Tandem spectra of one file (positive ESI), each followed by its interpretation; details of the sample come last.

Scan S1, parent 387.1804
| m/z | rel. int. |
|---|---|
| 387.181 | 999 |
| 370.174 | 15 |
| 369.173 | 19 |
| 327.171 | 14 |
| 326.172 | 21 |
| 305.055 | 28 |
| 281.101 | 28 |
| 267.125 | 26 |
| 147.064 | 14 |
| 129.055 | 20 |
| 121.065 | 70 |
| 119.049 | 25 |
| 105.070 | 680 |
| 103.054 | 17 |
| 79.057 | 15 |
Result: Tentatively Cc1ccc(C2OC3COC(c4ccc(C)cc4)OC3C(C(O)CO)O2)cc1 (C22H26O6, [M+H]+). RT = 29 s.
Peak assignments: 105.070 C8H9+; 121.065 C8H9O+; 281.101 C14H17O6+ (loss of C8H10); 387.181 C22H27O6+ (precursor)
Candidates for C22H26O6 [M+H]+, with the chance of each: 0.56 Cc1ccc(C2OC3COC(c4ccc(C)cc4)OC3C(C(O)CO)O2)cc1; 0.04 Cc1ccccc1C1(C)OC2COC(c3ccccc3)OC2C(C(O)CO)O1; 0.04 Cc1ccc(C2OCC(C3OC(c4ccc(C)cc4)OC3C(O)CO)O2)cc1; 0.03 Cc1cccc(C2OC3COC(c4cccc(C)c4)OC3C(C(O)CO)O2)c1; 0.33 something else

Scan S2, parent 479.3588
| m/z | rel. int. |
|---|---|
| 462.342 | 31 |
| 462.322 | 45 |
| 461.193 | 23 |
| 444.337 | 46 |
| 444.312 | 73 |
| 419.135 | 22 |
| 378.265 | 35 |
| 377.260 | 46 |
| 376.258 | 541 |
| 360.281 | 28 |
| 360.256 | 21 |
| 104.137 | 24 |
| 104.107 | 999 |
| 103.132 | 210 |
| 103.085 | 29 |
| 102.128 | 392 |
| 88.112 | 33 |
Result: Fragments with one fitting formula: 104.107 C5H14NO+, 102.128 C6H16N+. Commonly read as 104.107 (choline), though other structures fit. RT = 34 s

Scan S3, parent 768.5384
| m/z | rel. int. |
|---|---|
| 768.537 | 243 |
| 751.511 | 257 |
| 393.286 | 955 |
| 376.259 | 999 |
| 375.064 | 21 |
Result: Tentatively CC(C)(C)C(=O)Nc1cc(NC(=O)C(C)(C)C)cc(NC(=O)C(C)(C)C)c1 (C21H33N3O3, [2M+NH4]+). This ion alone may not settle the call. RT = 35 s.
Peak assignments: 376.259 C21H34N3O3+; 393.286 C21H37N4O3+; 751.511 C42H67N6O6+ (loss of NH3); 768.537 C42H70N7O6+ (precursor)

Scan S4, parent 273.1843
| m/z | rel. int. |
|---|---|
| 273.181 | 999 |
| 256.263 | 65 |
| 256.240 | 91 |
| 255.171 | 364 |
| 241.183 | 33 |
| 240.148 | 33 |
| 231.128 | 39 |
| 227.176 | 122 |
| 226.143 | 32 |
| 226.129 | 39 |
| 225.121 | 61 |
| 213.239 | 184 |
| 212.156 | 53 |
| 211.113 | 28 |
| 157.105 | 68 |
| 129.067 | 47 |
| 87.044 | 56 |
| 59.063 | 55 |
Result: Fragments with one fitting formula: 87.044 C4H7O2+. RT = 78 s

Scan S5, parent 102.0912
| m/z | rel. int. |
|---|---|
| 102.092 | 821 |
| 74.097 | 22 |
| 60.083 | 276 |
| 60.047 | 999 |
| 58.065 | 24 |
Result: Best ion formula, uncertain: C5H12NO+. RT = 79 s

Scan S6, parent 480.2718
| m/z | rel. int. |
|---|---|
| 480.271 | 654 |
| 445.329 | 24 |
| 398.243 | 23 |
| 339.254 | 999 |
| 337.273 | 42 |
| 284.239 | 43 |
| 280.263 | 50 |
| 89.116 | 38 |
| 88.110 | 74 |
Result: Composition C22H43NO8P+; not identified further. Likely class: Glycerophospholipids. This scan alone may not settle the call. RT = 81 s.
Peak assignments: 280.263 C18H34NO+; 337.273 C21H37O3+ (loss of CH6NO5P); 339.254 C20H35O4+ (loss of C2H8NO4P); 480.271 C22H43NO8P+ (precursor)

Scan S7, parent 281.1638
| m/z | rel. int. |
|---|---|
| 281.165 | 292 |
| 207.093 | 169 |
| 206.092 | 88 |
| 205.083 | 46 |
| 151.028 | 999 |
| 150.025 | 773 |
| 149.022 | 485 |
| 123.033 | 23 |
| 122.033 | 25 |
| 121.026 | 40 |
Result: Best ion formula, uncertain: C16H23O4+. What was isolated is the M+2 isotope of that ion. RT = 139 s

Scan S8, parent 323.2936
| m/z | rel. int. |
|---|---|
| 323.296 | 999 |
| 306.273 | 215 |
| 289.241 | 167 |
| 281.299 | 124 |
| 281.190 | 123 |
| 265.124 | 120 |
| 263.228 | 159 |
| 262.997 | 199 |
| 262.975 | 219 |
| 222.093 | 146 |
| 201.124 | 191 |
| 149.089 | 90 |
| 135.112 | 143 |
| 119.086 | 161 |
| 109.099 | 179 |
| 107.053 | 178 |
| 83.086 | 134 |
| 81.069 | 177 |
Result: Best ion formula, uncertain: C21H39O2+. RT = 155 s

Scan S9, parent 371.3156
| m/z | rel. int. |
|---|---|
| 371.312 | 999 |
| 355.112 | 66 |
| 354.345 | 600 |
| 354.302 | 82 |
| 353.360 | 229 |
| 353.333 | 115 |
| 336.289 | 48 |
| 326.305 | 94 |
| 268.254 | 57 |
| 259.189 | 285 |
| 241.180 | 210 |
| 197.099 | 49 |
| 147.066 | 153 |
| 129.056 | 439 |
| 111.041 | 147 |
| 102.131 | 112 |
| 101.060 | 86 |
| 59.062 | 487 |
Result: Best ion formula, uncertain: C22H43O4+. RT = 155 s

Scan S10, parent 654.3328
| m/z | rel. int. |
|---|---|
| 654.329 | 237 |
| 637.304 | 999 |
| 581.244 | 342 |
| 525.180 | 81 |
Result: Tentatively CC(C)(C)c1ccc(OP2(=O)OCC3(CO2)COP(=O)(Oc2ccc(C(C)(C)C)cc2C(C)(C)C)OC3)c(C(C)(C)C)c1 (C33H50O8P2, [M+NH4]+). RT = 164 s.
Peak assignments: 525.180 C25H35O8P2+ (loss of C8H19N); 581.244 C29H43O8P2+ (loss of C4H11N); 637.304 C33H51O8P2+ (loss of NH3); 654.329 C33H54NO8P2+ (precursor)
Candidates for C33H50O8P2 [M+NH4]+, with the chance of each: 0.63 CC(C)(C)c1ccc(OP2(=O)OCC3(CO2)COP(=O)(Oc2ccc(C(C)(C)C)cc2C(C)(C)C)OC3)c(C(C)(C)C)c1; 0.37 something else

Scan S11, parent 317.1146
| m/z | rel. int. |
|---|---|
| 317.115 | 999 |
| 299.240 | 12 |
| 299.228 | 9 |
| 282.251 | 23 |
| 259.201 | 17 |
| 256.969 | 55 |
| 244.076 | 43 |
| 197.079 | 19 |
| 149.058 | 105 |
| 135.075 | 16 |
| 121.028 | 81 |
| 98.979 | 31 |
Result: Best ion formula, uncertain: C16H22KO4+. This ion alone may not settle the call. RT = 165 s

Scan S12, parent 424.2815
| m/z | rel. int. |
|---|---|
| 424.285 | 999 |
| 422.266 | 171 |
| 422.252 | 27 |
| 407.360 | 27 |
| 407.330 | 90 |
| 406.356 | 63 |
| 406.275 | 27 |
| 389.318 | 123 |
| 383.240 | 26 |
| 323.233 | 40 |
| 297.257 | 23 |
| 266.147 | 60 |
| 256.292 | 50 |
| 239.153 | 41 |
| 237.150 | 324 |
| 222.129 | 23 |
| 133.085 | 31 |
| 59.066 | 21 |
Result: Best ion formula, uncertain: C27H38NO3+. This scan alone may not settle the call. RT = 183 s

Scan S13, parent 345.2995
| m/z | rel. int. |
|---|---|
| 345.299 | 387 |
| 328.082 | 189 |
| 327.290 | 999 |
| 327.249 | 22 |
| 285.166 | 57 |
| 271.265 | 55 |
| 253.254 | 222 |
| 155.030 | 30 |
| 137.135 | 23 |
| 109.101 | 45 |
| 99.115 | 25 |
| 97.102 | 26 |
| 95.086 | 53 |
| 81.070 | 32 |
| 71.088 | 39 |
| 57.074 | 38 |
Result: A weak lead: MG 17:0, C20H40O4, [M+H]+. This scan alone may not settle the call. RT = 195 s.
Peak assignments: 95.086 C7H11+; 109.101 C8H13+; 327.290 C20H39O3+ (loss of H2O); 345.299 C20H41O4+ (precursor)

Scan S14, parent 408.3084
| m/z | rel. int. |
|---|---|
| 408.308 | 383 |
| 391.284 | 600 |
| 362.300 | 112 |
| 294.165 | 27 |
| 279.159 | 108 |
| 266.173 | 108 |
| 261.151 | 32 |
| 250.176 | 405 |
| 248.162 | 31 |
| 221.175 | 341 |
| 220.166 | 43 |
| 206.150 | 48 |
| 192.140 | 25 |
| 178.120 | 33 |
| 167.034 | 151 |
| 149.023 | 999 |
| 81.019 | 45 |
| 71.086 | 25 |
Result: Likely formula C24H38O4 ([M+NH4]+, ion C24H42NO4+). Likely class: Benzene and substituted derivatives. RT = 196 s.
Peak assignments: 149.023 C8H5O3+; 167.034 C8H7O4+; 221.175 C11H25O4+ (loss of C13H17N); 266.173 C15H24NO3+ (loss of C9H18O); 279.159 C16H23O4+ (loss of C8H19N); 391.284 C24H39O4+ (loss of NH3); 408.308 C24H42NO4+ (precursor)
Candidates for C24H38O4 [M+NH4]+, with the chance of each: 0.30 Bis(2-ethylhexyl) terephthalate, CCCCC(CC)COC(=O)c1ccc(C(=O)OCC(CC)CCCC)cc1; 0.09 bis(2-ethylhexyl) benzene-1,3-dicarboxylate, CCCCC(CC)COC(=O)c1cccc(C(=O)OCC(CC)CCCC)c1; 0.06 dioctyl benzene-1,4-dicarboxylate, CCCCCCCCOC(=O)c1ccc(C(=O)OCCCCCCCC)cc1; 0.04 bis(6-methylheptyl) benzene-1,3-dicarboxylate, CC(C)CCCCCOC(=O)c1cccc(C(=O)OCCCCCC(C)C)c1; 0.04 dioctyl benzene-1,3-dicarboxylate, CCCCCCCCOC(=O)c1cccc(C(=O)OCCCCCCCC)c1; 0.47 something else

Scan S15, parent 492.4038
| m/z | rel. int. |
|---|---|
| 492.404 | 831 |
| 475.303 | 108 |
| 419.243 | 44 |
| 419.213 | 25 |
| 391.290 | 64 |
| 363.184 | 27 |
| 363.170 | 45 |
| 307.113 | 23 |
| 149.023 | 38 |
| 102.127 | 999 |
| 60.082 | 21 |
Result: Best ion formula, uncertain: C30H54NO4+. This scan alone may not settle the call. RT = 227 s

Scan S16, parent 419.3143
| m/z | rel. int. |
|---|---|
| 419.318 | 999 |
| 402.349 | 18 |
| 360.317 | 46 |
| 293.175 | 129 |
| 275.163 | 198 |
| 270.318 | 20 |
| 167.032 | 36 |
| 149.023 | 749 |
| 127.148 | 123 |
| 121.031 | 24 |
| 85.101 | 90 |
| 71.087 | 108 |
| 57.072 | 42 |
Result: [M+H]+ of C26H42O4; probably Diisononyl phthalate, CC(C)CCCCCCOC(=O)c1ccccc1C(=O)OCCCCCCC(C)C or a near isomer. Likely class: Benzene and substituted derivatives. RT = 268 s.
Peak assignments: 85.101 C6H13+; 127.148 C9H19+; 149.023 C8H5O3+; 275.163 C17H23O3+ (loss of C9H20O); 293.175 C17H25O4+ (loss of C9H18); 419.318 C26H43O4+ (precursor)
Candidates for C26H42O4 [M+H]+, with the chance of each: 0.76 Diisononyl phthalate, CC(C)CCCCCCOC(=O)c1ccccc1C(=O)OCCCCCCC(C)C; 0.08 Bis(3,5,5-trimethylhexyl) phthalate, CC(CCOC(=O)c1ccccc1C(=O)OCCC(C)CC(C)(C)C)CC(C)(C)C; 0.16 something else

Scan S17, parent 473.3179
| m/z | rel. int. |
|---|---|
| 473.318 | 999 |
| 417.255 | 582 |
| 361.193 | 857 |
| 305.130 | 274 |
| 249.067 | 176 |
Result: Best ion formula, uncertain: C29H46O3P+. Likely class: Benzene and substituted derivatives. RT = 283 s.
Peak assignments: 249.067 C13H14O3P+; 305.130 C17H22O3P+ (loss of C12H24); 361.193 C21H30O3P+ (loss of C8H16); 417.255 C25H38O3P+ (loss of C4H8); 473.318 C29H46O3P+ (precursor)
Candidates for C29H45O3P [M+H]+, with the chance of each: 0.30 CC(C)(C)c1ccc(OP(C)(=O)Oc2ccc(C(C)(C)C)cc2C(C)(C)C)c(C(C)(C)C)c1; 0.11 bis(2,4-ditert-butylphenyl) methyl phosphite, COP(Oc1ccc(C(C)(C)C)cc1C(C)(C)C)Oc1ccc(C(C)(C)C)cc1C(C)(C)C; 0.04 Cc1cc(C(C)(C)C)c(OP(O)Oc2ccc(C(C)(C)C)cc2C(C)(C)C)c(C(C)(C)C)c1; 0.03 Cc1cc(C(C)(C)C)cc(C(C)(C)C)c1OP(O)Oc1ccc(C(C)(C)C)cc1C(C)(C)C; 0.52 something else

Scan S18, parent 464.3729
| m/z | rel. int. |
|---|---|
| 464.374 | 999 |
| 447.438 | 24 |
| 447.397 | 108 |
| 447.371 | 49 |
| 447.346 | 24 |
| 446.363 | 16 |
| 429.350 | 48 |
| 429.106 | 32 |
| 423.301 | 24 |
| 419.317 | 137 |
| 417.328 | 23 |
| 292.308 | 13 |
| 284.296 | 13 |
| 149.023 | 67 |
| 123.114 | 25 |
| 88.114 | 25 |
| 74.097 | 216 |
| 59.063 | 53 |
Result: Best ion formula, uncertain: C28H50NO4+. RT = 286 s

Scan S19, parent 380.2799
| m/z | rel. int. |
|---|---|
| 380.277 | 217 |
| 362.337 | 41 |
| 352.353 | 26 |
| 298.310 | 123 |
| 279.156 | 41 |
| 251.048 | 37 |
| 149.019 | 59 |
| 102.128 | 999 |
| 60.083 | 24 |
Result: Fragments with one fitting formula: 102.128 C6H16N+. Candidate ion formulas, none certain: C22H38NO4+ 0.17. RT = 298 s

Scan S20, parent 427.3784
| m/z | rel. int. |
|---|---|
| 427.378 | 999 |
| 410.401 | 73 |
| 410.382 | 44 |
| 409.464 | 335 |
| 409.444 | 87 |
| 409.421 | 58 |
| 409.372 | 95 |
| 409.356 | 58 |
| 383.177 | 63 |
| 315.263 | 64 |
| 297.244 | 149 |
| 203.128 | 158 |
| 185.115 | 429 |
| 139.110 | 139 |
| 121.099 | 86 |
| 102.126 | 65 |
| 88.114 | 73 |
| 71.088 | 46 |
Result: Likely formula C26H50O4 ([M+H]+, ion C26H51O4+). RT = 298 s

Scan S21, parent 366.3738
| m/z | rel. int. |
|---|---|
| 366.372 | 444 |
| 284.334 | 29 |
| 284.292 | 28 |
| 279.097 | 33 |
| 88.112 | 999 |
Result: [M+H]+ of C24H47NO; a weak lead is N-pentylnonadec-9-enamide, CCCCCCCCCC=CCCCCCCCC(=O)NCCCCC or something close to it. RT = 311 s.
Peak assignments: 88.112 C5H14N+; 366.372 C24H48NO+ (precursor)
Candidates for C24H47NO [M+H]+, with the chance of each: 0.16 N-pentylnonadec-9-enamide, CCCCCCCCCC=CCCCCCCCC(=O)NCCCCC; 0.84 something else

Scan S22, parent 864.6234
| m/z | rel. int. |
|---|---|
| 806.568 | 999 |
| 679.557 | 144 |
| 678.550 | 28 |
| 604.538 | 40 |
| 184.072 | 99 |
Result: A weak lead: Hex2Cer 34:1;O2, C46H87NO13, [M+H]+. What was isolated is the M+2 isotope of that ion. RT = 351 s

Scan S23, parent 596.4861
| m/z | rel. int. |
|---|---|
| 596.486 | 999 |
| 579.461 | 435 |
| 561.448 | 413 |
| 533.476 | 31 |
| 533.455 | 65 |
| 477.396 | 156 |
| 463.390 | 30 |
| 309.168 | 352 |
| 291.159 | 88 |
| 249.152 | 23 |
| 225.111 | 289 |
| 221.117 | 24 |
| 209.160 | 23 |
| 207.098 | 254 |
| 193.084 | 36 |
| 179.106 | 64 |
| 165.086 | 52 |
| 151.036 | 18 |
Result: Best ion formula, uncertain: C35H66NO6+. RT = 372 s.
Peak assignments: 179.106 C11H15O2+; 221.117 C13H17O3+; 225.111 C12H17O4+; 291.159 C17H23O4+; 309.168 C17H25O5+; 463.390 C33H51O+ (loss of C2H15NO5); 477.396 C33H51NO+•; 533.455 C34H61O4+ (loss of CH5NO2); 561.448 C35H61O5+ (loss of H2O + NH3); 579.461 C35H63O6+ (loss of NH3); 596.486 C35H66NO6+ (precursor)

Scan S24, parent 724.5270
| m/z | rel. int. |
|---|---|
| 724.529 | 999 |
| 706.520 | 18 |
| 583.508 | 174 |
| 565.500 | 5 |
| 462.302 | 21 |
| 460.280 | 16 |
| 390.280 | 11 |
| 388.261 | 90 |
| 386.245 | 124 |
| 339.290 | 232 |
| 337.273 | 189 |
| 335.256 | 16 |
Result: A weak lead: PE O-36:5, C41H74NO7P, [M+H]+. RT = 386 s.
Peak assignments: 335.256 C21H35O3+; 337.273 C21H37O3+; 339.290 C21H39O3+; 390.280 C27H36NO+; 460.280 C23H43NO6P+; 583.508 C39H67O3+ (loss of C2H8NO4P); 724.529 C41H75NO7P+ (precursor)

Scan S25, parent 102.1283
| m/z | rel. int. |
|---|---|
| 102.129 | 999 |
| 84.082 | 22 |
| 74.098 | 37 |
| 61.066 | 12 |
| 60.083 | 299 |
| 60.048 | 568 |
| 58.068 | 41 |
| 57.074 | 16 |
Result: Best ion formula, uncertain: C6H16N+. RT = 512 s

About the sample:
Source: Mus musculus
Sample metadata: strain: C57BL/6; time: 24 weeks of age; material: sciatic nerve; treatment: high-fat diet, diet reversed to control
Dataset: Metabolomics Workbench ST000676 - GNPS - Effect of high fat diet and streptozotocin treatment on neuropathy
